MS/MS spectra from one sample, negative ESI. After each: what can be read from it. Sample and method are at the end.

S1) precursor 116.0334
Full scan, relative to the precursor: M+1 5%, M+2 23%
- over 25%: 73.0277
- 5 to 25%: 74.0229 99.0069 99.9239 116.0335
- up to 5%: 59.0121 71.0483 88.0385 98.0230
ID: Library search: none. No formula scored well. Neutral losses: NH3 to 99.0069, HNCO to 73.0277. Retention time: 7.4 min. CE 30.

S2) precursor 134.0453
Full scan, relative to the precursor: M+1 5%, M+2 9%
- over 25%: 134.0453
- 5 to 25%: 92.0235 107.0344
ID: Ion formula C4H8NO4-; adduct and structure open. A better scan would help confirm this. Retention time: 7.4 min. CE 30.
Assigned peaks: m/z 107.0344 C3H7O4- (HCN lost); m/z 134.0453 C4H8NO4- (precursor)

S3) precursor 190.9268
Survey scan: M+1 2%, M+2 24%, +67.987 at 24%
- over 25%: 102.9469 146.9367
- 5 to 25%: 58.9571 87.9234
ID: Reads as inorganic or metal-containing ion. Retention time: 7.4 min. CE 30.

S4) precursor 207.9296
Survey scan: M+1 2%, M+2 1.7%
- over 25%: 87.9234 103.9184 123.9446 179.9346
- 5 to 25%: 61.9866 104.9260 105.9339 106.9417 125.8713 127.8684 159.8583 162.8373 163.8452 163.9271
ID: Reads as inorganic or metal-containing ion. Retention time: 7.5 min. CE 30.

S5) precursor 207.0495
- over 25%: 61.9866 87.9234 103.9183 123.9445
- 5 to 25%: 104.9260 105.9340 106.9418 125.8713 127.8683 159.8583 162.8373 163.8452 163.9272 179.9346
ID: Reads as inorganic or metal-containing ion. The spectrum may be mixed. Retention time: 7.5 min. CE 30.

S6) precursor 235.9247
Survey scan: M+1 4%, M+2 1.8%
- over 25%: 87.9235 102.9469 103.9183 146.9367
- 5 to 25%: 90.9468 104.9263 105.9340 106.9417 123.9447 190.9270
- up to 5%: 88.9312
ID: Reads as inorganic or metal-containing ion. Retention time: 7.5 min. CE 30.

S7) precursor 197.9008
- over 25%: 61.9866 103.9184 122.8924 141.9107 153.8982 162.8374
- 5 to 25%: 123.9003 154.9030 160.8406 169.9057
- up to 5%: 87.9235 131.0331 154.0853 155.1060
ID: Reads as inorganic or metal-containing ion. The spectrum may be mixed. Retention time: 7.4 min. CE 30.

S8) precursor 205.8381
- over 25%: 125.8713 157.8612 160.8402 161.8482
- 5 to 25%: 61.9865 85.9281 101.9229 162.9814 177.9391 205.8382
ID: Reads as inorganic or metal-containing ion. Retention time: 7.4 min. CE 30.

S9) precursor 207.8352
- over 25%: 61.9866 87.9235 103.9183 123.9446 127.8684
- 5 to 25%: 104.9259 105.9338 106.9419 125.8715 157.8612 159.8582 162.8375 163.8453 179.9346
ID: Reads as inorganic or metal-containing ion. The spectrum may be mixed. Retention time: 7.4 min. CE 30.

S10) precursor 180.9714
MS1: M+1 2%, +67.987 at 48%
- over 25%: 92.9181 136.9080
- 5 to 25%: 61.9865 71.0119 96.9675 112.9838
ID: Reads as inorganic or metal-containing ion. Retention time: 7.4 min. CE 30.

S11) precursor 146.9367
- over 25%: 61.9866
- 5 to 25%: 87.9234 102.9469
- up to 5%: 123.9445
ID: Reads as inorganic or metal-containing ion. The spectrum may be mixed. Retention time: 7.4 min. CE 30.

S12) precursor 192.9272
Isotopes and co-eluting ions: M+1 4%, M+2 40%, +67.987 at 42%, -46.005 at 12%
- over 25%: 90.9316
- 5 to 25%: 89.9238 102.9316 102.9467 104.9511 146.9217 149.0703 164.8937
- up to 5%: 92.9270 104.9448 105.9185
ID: Reads as inorganic or metal-containing ion. Retention time: 7.5 min. CE 30.

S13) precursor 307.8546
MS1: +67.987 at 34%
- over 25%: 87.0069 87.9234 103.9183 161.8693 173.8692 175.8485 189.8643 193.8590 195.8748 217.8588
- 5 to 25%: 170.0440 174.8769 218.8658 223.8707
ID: Reads as inorganic or metal-containing ion. Retention time: 7.5 min. CE 30.

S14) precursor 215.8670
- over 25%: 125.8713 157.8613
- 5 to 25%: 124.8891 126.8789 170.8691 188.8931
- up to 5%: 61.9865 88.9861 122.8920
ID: Reads as inorganic or metal-containing ion. Retention time: 7.5 min. CE 30.

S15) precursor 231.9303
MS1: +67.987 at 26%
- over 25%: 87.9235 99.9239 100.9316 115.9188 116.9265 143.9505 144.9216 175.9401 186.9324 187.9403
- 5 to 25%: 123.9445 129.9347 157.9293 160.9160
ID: Reads as inorganic or metal-containing ion. Retention time: 7.5 min. CE 30.

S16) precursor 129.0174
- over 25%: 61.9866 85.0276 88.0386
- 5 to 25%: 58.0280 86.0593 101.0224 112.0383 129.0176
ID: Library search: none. No formula scored well. The spectrum may be mixed. Retention time: 7.4 min. CE 30.

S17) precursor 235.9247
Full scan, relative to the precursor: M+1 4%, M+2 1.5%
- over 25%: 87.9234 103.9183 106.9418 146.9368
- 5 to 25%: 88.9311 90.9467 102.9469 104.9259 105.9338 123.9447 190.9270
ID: Reads as inorganic or metal-containing ion. Retention time: 7.4 min. CE 30.

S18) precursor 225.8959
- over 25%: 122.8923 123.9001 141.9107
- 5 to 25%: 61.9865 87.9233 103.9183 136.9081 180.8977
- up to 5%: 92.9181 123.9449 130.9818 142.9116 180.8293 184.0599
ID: Reads as inorganic or metal-containing ion. Retention time: 7.4 min. CE 30.

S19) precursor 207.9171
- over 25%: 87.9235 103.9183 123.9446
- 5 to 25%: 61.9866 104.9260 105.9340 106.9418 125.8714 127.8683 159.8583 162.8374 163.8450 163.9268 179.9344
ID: Reads as inorganic or metal-containing ion. A better scan would help confirm this. The spectrum may be mixed. Retention time: 7.5 min. CE 30.

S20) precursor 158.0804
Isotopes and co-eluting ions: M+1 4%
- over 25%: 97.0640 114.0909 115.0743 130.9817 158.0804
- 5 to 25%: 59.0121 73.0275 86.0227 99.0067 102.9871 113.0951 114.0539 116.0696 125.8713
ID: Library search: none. No formula scored well. Neutral losses: C2H2O to 116.0696, HNCO to 115.0743, CO2 to 114.0909. Retention time: 7.4 min. CE 30.

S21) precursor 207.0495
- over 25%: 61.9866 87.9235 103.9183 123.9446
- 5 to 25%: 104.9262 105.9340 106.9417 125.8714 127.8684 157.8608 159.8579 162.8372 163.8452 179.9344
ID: Reads as inorganic or metal-containing ion. The spectrum may be mixed. Retention time: 7.4 min. CE 30.

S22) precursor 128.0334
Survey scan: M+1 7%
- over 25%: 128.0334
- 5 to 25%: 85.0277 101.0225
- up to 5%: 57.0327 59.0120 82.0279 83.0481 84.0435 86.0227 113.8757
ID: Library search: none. No formula scored well. Neutral losses: HCN to 101.0225, HNCO to 85.0277, CH2O2 to 82.0279. Retention time: 7.5 min. CE 30.

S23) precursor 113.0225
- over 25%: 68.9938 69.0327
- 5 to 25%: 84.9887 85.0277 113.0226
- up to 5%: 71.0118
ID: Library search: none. No formula scored well. The spectrum may be mixed. Retention time: 7.5 min. CE 30.

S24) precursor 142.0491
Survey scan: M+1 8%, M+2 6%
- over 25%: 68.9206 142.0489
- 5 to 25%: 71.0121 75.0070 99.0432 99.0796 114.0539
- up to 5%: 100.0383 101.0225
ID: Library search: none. No formula scored well. Neutral losses: CO to 114.0539, C2H2O to 100.0383, HNCO to 99.0432. Retention time: 7.4 min. CE 30.

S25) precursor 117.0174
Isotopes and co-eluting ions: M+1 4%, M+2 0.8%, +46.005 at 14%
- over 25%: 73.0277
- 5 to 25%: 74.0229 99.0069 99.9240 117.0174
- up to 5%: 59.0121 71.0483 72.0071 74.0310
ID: Reads as inorganic or metal-containing ion. A better scan would help confirm this. Retention time: 7.4 min. CE 30.

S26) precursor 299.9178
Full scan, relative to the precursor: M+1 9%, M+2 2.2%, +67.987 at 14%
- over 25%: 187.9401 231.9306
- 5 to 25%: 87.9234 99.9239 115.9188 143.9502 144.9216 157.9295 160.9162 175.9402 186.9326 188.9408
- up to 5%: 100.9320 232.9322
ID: Reads as inorganic or metal-containing ion. Retention time: 7.4 min. CE 30.

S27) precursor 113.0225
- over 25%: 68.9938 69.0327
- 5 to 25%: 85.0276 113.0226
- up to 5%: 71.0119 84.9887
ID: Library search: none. No formula scored well. Neutral losses: CO2 to 69.0327. The spectrum may be mixed. Retention time: 7.4 min. CE 30.

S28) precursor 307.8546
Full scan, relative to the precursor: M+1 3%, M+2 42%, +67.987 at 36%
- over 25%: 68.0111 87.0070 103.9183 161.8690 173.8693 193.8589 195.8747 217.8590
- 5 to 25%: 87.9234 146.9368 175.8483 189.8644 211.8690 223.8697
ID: Reads as inorganic or metal-containing ion. Retention time: 7.4 min. CE 30.

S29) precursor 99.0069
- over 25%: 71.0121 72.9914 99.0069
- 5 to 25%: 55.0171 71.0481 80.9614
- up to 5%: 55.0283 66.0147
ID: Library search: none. No formula scored well. Neutral losses: CO to 71.0121, CO2 to 55.0171. Retention time: 7.4 min. CE 30.

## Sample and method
Source: Homo sapiens
Preparation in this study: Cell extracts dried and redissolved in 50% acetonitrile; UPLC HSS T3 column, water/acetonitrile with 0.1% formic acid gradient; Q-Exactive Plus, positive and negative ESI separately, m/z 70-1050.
Sample metadata: material: colorectal cancer cells; strain: RKO; method: negative mode, HSS T3 reversed phase; treatment: nicotinamide 10 mM for 6 h, then pyruvate deprivation; genotype: SIRT3 knockdown (shSIRT3); time: 72 h pyruvate deprivation
Study: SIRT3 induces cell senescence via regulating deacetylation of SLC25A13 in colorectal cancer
